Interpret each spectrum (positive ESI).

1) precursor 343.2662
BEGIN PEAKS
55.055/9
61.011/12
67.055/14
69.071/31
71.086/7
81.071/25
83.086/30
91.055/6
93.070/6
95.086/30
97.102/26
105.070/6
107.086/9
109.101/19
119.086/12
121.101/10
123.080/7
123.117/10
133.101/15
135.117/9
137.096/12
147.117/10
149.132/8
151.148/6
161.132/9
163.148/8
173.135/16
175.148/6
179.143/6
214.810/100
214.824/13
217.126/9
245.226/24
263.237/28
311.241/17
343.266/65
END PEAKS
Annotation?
Ion formula probably C20H39O2S+. RT 728 s.
Peak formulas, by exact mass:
  343.266: precursor
  311.241: C19H35OS+ (loss of CH4O)
  263.237: C18H31O+ (loss of C2H8OS)
  245.226: C18H29+ (loss of C2H10O2S)
  217.126: C11H21O2S+
  179.143: C12H19O+
  175.148: C13H19+
  173.135: C10H21S+
  163.148: C12H19+
  161.132: C12H17+
  151.148: C11H19+
  149.132: C11H17+
  147.117: C11H15+
  137.096: C9H13O+
  135.117: C10H15+
  133.101: C10H13+
  123.117: C9H15+
  123.080: C8H11O+
  121.101: C9H13+
  119.086: C9H11+
  109.101: C8H13+
  107.086: C8H11+
  105.070: C8H9+
  97.102: C7H13+
  95.086: C7H11+
  93.070: C7H9+
  91.055: C7H7+
  83.086: C6H11+
  81.071: C6H9+
  71.086: C5H11+
  69.071: C5H9+
  67.055: C5H7+
  61.011: C2H5S+
  55.055: C4H7+

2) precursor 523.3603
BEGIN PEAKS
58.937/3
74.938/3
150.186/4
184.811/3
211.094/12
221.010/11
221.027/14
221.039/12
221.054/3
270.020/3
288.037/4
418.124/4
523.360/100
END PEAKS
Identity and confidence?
Composition C28H52NaO7+; not identified further. This ion alone may not settle the call. RT 730 s.

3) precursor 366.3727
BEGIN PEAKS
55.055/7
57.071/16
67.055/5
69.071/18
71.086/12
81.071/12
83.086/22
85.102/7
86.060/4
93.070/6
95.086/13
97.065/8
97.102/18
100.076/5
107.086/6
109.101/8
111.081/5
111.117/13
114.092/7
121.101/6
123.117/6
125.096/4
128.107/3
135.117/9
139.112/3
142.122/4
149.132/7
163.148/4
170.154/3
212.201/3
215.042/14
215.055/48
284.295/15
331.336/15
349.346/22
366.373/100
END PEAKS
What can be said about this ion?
Composition C24H48NO+; not identified further. Class: Fatty Acyls. RT 734 s.
Peak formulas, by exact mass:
  366.373: precursor
  349.346: C24H45O+ (loss of NH3)
  331.336: C24H43+ (loss of H2O + NH3)
  284.295: C18H38NO+ (loss of C6H10)
  212.201: C13H26NO+
  170.154: C10H20NO+
  163.148: C12H19+
  149.132: C11H17+
  142.122: C8H16NO+
  139.112: C9H15O+
  135.117: C10H15+
  128.107: C7H14NO+
  125.096: C8H13O+
  123.117: C9H15+
  121.101: C9H13+
  114.092: C6H12NO+
  111.117: C8H15+
  111.081: C7H11O+
  109.101: C8H13+
  107.086: C8H11+
  100.076: C5H10NO+
  97.102: C7H13+
  97.065: C6H9O+
  95.086: C7H11+
  93.070: C7H9+
  86.060: C4H8NO+
  85.102: C6H13+
  83.086: C6H11+
  81.071: C6H9+
  71.086: C5H11+
  69.071: C5H9+
  67.055: C5H7+
  57.071: C4H9+
  55.055: C4H7+

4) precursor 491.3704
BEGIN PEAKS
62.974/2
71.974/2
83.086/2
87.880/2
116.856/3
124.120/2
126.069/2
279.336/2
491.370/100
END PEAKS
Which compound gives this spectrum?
Composition C28H52NaO5+; not identified further. This ion alone may not settle the call. RT 735 s.

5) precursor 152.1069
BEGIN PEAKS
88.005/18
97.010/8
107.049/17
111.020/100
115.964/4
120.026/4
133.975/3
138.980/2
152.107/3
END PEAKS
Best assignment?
Ion formula probably C9H14NO+. Some main peaks are unassigned, so the spectrum may be mixed. RT 740 s.

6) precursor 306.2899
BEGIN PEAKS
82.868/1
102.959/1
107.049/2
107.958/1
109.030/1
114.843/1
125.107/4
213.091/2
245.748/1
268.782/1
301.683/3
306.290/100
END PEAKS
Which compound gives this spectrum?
Ion formula probably C19H36N3+. A better scan would help confirm this. RT 740 s.

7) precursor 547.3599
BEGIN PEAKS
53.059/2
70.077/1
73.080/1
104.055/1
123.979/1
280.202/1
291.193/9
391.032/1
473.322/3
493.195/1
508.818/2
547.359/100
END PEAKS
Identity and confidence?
Composition C27H56KO8+; not identified further. This ion alone may not settle the call. RT 741 s.

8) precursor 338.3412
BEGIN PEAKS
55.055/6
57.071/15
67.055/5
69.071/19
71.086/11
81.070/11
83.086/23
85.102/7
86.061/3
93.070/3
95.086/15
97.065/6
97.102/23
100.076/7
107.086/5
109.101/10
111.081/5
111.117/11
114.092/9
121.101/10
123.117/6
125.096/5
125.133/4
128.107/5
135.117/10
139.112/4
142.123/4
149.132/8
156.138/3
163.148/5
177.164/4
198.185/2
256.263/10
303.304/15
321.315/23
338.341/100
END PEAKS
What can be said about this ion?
Ion C22H44NO+, likely [M+H]+ of C22H43NO; structure open. Class: Fatty Acyls. RT 744 s.
Peak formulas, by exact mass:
  338.341: precursor
  321.315: C22H41O+ (loss of NH3)
  303.304: C22H39+ (loss of H2O + NH3)
  256.263: C16H34NO+ (loss of C6H10)
  198.185: C12H24NO+
  177.164: C13H21+
  163.148: C12H19+
  156.138: C9H18NO+
  149.132: C11H17+
  142.123: C8H16NO+
  139.112: C9H15O+
  135.117: C10H15+
  128.107: C7H14NO+
  125.133: C9H17+
  125.096: C8H13O+
  123.117: C9H15+
  121.101: C9H13+
  114.092: C6H12NO+
  111.117: C8H15+
  111.081: C7H11O+
  109.101: C8H13+
  107.086: C8H11+
  100.076: C5H10NO+
  97.102: C7H13+
  97.065: C6H9O+
  95.086: C7H11+
  93.070: C7H9+
  86.061: C4H8NO+
  85.102: C6H13+
  83.086: C6H11+
  81.070: C6H9+
  71.086: C5H11+
  69.071: C5H9+
  67.055: C5H7+
  57.071: C4H9+
  55.055: C4H7+

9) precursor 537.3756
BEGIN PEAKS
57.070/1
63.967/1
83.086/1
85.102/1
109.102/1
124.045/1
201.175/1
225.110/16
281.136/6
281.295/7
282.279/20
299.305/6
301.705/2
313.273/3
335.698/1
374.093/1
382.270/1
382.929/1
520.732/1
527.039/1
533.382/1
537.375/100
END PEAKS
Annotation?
Ion formula probably C29H54NaO7+. RT 744 s.

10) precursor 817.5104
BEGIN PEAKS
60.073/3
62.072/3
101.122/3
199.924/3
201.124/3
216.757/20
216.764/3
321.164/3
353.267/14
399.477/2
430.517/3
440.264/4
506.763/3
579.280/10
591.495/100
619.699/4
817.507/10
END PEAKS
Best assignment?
Probably SQDG 32:0, C41H78O12S, as [M+Na]+. This ion alone may not settle the call. RT 744 s.
Peak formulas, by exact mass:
  817.507: precursor
  353.267: C19H38NaO4+

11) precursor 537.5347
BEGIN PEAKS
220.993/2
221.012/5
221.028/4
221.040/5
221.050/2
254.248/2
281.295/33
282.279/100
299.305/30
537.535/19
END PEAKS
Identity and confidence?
[M+H]+ of C34H68N2O2; probably N-[2-(hexadecanoylamino)ethyl]hexadecanamide, CCCCCCCCCCCCCCCC(=O)NCCNC(=O)CCCCCCCCCCCCCCC or a near isomer. Class: Fatty Acyls. RT 748 s.
Peak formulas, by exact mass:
  537.535: precursor
  299.305: C18H39N2O+
  282.279: C18H36NO+
  281.295: C18H37N2+
Chance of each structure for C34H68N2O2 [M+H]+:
  N-[2-(hexadecanoylamino)ethyl]hexadecanamide, CCCCCCCCCCCCCCCC(=O)NCCNC(=O)CCCCCCCCCCCCCCC, p=0.72
  2-hexyl-N-[2-(2-hexyldecanoylamino)ethyl]decanamide, CCCCCCCCC(CCCCCC)C(=O)NCCNC(=O)C(CCCCCC)CCCCCCCC, p=0.04
  none of these, p=0.24

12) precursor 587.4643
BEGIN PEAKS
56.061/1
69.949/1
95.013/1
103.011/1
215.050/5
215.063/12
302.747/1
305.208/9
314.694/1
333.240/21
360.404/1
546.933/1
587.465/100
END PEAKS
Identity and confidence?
Ion formula probably C35H64NaO5+. RT 749 s.
Peak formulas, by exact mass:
  587.465: precursor
  333.240: C19H34NaO3+
  305.208: C17H30NaO3+

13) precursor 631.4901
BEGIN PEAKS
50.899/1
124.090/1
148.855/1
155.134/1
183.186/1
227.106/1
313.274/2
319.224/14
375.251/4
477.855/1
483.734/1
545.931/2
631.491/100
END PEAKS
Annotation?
Ion formula probably C37H68NaO6+. RT 752 s.
Peak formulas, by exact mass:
  631.491: precursor
  375.251: C21H36NaO4+
  319.224: C18H32NaO3+
  313.274: C19H37O3+
  227.106: C15H15O2+

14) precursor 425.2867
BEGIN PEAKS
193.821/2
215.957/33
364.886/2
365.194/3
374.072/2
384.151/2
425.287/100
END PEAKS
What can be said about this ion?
Ion formula probably C22H42NaO6+. This ion alone may not settle the call. RT 758 s.

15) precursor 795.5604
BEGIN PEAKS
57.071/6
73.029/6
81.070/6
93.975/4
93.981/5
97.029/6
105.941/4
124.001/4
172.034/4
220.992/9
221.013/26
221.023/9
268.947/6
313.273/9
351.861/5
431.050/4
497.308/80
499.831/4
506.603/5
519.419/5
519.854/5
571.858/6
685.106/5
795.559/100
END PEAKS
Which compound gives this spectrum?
Ion C43H80NaO11+, likely [M+Na]+ of C43H80O11; structure open. A better scan would help confirm this. RT 768 s.
Peak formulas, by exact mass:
  795.559: precursor
  497.308: C25H46NaO8+
  313.273: C19H37O3+
  220.992: C6H5O9+
  97.029: C5H5O2+
  81.070: C6H9+
  73.029: C3H5O2+
  57.071: C4H9+

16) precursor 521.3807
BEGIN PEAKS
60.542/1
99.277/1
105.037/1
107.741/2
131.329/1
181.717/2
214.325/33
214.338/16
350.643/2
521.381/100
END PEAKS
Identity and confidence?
Composition C29H54NaO6+; not identified further. This ion alone may not settle the call. RT 769 s.

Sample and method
Source given for the study: environmental samples
Preparation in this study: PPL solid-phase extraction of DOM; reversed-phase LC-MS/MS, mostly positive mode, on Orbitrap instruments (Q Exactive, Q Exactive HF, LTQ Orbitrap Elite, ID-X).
Extract: PPL solid-phase extraction
Method: laboratory 8
Material: algae extract 15% in marine DOM
Title: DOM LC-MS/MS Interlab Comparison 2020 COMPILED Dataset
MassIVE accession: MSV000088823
